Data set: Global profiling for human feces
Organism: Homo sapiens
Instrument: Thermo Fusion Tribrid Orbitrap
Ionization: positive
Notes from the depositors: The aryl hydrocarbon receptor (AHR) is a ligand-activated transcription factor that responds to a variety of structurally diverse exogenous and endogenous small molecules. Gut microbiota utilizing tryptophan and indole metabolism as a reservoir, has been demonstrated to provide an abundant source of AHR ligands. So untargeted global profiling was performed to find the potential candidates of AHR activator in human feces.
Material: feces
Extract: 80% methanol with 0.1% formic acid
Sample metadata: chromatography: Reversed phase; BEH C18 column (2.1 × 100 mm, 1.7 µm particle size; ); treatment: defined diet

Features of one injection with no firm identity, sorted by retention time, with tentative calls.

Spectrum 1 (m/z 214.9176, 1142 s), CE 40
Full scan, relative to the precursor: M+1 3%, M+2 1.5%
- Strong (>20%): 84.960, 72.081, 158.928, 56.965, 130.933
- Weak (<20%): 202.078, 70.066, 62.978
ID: Likely inorganic or metal-containing ion. Confidence 0.80.

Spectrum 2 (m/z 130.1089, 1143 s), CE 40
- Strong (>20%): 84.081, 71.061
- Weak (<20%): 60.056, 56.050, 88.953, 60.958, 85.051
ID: C4H12N5+; most likely C4H11N5 as [M+H]+. No structure assigned. Much of the strong signal is not assigned to this ion. The spectrum may be mixed.

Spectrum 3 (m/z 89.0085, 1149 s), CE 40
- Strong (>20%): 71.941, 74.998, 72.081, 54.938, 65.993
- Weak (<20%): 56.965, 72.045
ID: Likely inorganic or metal-containing ion. This scan alone may not settle the call. Confidence 0.72. The spectrum may be mixed.

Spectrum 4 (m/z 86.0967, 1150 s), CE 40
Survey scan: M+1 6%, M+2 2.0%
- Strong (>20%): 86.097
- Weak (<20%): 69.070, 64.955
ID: Ion formula C5H12N+; adduct and structure open. This scan alone may not settle the call. Confidence 0.98.
Peaks:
- 69.070 = C5H9+
- 86.097 = C5H12N+ precursor

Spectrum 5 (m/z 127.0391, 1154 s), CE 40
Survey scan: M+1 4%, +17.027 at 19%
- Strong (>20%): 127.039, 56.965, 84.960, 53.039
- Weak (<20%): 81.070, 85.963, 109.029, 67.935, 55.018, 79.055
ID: Tentative composition C6H7O3+.

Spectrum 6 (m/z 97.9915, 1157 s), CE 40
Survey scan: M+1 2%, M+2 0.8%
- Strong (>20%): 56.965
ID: Likely inorganic or metal-containing ion. This scan alone may not settle the call. Confidence 0.78.

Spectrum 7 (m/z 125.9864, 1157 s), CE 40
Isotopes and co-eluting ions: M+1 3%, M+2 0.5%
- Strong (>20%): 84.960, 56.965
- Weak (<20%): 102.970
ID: Reads as calcium adduct ion (CaC3H4NO2+). Confidence 0.60.

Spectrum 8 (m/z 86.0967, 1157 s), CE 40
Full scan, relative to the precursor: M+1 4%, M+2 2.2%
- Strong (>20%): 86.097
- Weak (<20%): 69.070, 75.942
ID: Ion formula C5H12N+; adduct and structure open. This scan alone may not settle the call. Confidence 0.98.
Peaks:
- 69.070 = C5H9+
- 86.097 = C5H12N+ precursor
